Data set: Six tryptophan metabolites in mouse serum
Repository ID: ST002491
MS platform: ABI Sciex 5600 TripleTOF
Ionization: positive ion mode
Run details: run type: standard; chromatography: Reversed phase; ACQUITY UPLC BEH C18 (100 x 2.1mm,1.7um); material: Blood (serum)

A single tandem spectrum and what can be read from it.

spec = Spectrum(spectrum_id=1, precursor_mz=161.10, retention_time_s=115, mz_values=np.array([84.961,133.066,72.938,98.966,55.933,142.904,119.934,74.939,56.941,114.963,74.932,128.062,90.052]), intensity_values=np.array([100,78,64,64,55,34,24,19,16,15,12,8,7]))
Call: Likely inorganic or metal-containing ion. A better scan would help confirm this. The spectrum may be mixed.
